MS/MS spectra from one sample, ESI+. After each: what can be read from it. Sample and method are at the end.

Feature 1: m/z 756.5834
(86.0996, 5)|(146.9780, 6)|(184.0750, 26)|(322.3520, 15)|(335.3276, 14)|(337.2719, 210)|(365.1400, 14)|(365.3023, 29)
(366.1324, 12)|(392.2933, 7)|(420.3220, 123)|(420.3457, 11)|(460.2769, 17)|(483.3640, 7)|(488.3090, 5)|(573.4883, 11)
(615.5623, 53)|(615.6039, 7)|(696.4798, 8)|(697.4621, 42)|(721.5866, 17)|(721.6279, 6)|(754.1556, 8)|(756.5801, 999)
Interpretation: Losses from the precursor: C2H8NO4P to 615.5623. Formula candidates: C41H84NNaO7P+ (score 0.15, explains 83%). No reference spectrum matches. Retention time: 7.9 min.

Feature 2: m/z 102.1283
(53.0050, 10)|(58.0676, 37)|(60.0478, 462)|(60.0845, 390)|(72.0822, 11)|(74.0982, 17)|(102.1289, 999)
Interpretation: Tentative composition C6H16N+. Retention time: 7.9 min.

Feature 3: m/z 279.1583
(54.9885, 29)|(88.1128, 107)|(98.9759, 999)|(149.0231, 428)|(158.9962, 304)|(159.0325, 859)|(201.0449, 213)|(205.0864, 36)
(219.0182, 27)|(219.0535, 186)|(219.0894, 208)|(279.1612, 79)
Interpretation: Tentative composition C16H23O4+. Possibly formed in the source. Much of the strong signal is not assigned to this ion. Retention time: 7.9 min.

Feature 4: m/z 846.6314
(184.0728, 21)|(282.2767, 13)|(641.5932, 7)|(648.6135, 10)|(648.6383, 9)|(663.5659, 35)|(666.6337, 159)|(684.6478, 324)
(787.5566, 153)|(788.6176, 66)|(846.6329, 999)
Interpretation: Tentative composition C48H90NNaO7P+. Retention time: 8.0 min.

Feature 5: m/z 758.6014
(184.0729, 891) [C5H15NO4P+]|(617.5840, 999) [C41H77O3+]
Interpretation: Tentative composition C43H85NO7P+. Class: Glycerophospholipids. Retention time: 8.0 min.

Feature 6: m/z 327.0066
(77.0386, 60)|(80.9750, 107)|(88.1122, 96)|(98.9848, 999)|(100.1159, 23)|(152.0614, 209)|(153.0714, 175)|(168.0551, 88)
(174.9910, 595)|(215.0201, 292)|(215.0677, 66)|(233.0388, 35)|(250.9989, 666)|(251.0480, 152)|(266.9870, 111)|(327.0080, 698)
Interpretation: Likely formula C9H18Cl3O4P ([M+H]+, ion C9H19Cl3O4P+). Retention time: 8.0 min.

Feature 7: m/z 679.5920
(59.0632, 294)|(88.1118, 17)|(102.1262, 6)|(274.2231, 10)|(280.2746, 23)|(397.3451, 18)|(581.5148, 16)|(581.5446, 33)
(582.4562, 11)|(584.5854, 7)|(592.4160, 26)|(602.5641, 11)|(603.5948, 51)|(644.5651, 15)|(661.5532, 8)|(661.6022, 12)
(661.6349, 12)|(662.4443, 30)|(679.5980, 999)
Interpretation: Tentative composition C41H79N2O5+. Another ion of the same compound would help confirm this. Retention time: 8.1 min.

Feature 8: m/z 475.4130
(107.0490, 428) [C7H7O+]|(121.0648, 33)|(149.0593, 663) [C9H9O2+]|(163.1110, 163) [C11H15O+]|(167.0690, 261)|(205.1231, 59) [C13H17O2+]|(251.0469, 26)|(363.1741, 27)
(419.2340, 40)|(419.3501, 999) [C27H47O3+ loss of C4H8]|(475.4127, 725) [C31H55O3+ precursor]
Interpretation: [M+H]+ of C31H54O3; a weak lead is octadecyl 3-(3-tert-butyl-4-hydroxyphenyl)propanoate, CCCCCCCCCCCCCCCCCCOC(=O)CCc1ccc(O)c(C(C)(C)C)c1 or something close to it. Class: Fatty Acyls. Retention time: 8.1 min.
Chance of each structure for C31H54O3 [M+H]+: 58% octadecyl 3-(3-tert-butyl-4-hydroxyphenyl)propanoate, CCCCCCCCCCCCCCCCCCOC(=O)CCc1ccc(O)c(C(C)(C)C)c1 | 6% tetradecyl 3-(3,5-ditert-butyl-4-hydroxyphenyl)propanoate, CCCCCCCCCCCCCCOC(=O)CCc1cc(C(C)(C)C)c(O)c(C(C)(C)C)c1 | 4% octadecan-2-yl 3-(3-tert-butyl-4-hydroxyphenyl)propanoate, CCCCCCCCCCCCCCCCC(C)OC(=O)CCc1ccc(O)c(C(C)(C)C)c1 | 4% octadecyl 3-(2-tert-butyl-4-hydroxyphenyl)propanoate, CCCCCCCCCCCCCCCCCCOC(=O)CCc1ccc(O)cc1C(C)(C)C | 28% none of these

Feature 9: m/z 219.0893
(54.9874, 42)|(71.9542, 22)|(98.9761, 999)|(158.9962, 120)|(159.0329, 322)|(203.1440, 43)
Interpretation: Likely metal adduct ion. Retention time: 8.2 min.

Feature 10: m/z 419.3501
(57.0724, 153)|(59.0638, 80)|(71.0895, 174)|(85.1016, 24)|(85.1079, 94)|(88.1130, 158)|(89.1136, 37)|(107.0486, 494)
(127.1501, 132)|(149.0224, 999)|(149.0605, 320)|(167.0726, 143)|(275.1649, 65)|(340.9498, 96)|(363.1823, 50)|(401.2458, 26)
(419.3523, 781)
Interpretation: Tentative composition C27H47O3+. Possibly formed in the source. Retention time: 8.2 min.

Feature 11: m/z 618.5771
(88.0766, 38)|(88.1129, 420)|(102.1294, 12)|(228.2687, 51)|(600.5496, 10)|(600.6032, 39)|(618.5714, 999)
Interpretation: Small ions: 88.1129 C5H14N+, 88.0766 C4H10NO+. Formula candidates: C40H76NO3+ (score 0.19, explains 71%). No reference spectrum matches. Retention time: 8.2 min.

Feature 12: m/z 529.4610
(57.0723, 10)|(147.0439, 134) [C9H7O2+]|(165.0544, 239) [C9H9O3+]|(203.1073, 101) [C13H15O2+]|(221.1167, 279) [C13H17O3+]|(259.1690, 341) [C17H23O2+]|(277.1797, 49) [C17H25O3+]|(473.3976, 135) [C31H53O3+ loss of C4H8]
(529.4606, 999) [C35H61O3+ precursor]
Interpretation: [M+H]+ of C35H60O3; a weak lead is CCCCCCCCCCCCCCCCCCOC(=O)C=Cc1cc(C(C)(C)C)c(O)c(C(C)(C)C)c1 or something close to it. Class: Fatty Acyls. Retention time: 8.4 min.
Chance of each structure for C35H60O3 [M+H]+: 69% CCCCCCCCCCCCCCCCCCOC(=O)C=Cc1cc(C(C)(C)C)c(O)c(C(C)(C)C)c1 | 31% none of these

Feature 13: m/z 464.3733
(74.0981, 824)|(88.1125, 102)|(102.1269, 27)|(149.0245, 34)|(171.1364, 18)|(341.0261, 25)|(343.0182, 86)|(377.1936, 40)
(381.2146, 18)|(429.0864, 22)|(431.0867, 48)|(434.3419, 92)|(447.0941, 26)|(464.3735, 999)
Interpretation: Tentative composition C28H50NO4+. A better scan would help confirm this. Retention time: 8.4 min.

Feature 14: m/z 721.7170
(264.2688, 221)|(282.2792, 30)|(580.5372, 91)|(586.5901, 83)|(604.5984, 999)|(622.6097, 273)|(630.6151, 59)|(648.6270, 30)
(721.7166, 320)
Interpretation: Formula candidates: C46H93N2O3+ (score 0.39, explains 63%); C51H93O+ (score 0.12, explains 39%). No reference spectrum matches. Retention time: 8.4 min.

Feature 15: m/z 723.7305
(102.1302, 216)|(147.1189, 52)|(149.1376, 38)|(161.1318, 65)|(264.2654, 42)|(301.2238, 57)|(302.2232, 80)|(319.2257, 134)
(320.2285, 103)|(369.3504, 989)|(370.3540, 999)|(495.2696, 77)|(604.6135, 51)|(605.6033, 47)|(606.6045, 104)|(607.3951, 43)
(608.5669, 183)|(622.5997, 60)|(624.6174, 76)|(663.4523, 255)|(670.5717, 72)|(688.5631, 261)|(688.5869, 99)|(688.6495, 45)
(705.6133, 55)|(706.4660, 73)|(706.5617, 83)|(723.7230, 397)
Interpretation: Formula candidates: C46H95N2O3+ (score 0.31, explains 48%). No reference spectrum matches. Retention time: 8.5 min.

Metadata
Organism: Rattus norvegicus
Strain: high capacity runner (HCR)
Material: plasma
Time: 4 week of age
Sex: Male
Treatment: untrained control
Method: RP LC-QTOF
Project: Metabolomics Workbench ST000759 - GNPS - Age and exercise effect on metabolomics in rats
